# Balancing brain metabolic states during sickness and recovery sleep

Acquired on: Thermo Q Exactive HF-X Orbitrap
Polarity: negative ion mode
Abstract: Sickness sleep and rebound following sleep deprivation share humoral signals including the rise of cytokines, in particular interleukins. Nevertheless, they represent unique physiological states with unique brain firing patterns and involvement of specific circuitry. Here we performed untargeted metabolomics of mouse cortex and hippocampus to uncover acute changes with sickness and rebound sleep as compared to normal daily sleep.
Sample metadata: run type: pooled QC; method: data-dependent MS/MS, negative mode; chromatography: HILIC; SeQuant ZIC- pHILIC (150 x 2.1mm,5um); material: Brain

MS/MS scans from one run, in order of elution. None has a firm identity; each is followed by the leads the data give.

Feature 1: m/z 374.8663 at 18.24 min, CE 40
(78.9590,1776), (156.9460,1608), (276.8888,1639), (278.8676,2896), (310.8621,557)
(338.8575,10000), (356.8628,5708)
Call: Likely inorganic or metal-containing ion. The spectrum may be mixed.

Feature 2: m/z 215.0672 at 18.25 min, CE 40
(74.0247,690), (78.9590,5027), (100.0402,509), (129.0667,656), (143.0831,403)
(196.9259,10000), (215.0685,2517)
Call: Not annotated. The spectrum may be mixed.

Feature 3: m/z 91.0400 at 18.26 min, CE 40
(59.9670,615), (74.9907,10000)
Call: C3H7O3-; most likely C3H8O3 as [M-H]-. No structure assigned. Much of the strong signal is not assigned to this ion. The spectrum may be mixed.

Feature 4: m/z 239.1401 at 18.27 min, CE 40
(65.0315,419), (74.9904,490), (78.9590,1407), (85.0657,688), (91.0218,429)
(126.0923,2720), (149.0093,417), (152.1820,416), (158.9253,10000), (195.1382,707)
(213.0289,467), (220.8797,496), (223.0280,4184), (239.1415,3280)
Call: Unassigned. The spectrum may be mixed.

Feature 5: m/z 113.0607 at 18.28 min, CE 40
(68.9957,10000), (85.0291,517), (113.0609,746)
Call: C6H9O2-; most likely C6H10O2 as [M-H]-. No structure assigned. Much of the strong signal is not assigned to this ion. The spectrum may be mixed.

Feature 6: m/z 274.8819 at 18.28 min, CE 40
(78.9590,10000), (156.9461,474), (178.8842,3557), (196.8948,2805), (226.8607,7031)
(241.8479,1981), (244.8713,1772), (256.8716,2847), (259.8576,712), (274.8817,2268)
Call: Likely inorganic or metal-containing ion.

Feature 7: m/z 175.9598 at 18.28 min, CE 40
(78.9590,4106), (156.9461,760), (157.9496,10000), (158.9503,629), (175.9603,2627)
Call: Likely inorganic or metal-containing ion.

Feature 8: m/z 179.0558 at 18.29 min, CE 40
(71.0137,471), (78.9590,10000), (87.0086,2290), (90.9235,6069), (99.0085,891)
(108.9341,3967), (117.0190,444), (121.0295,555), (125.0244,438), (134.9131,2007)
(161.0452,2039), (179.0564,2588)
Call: Composition C6H11O6-; not identified further. Much of the strong signal is not assigned to this ion. The spectrum may be mixed.
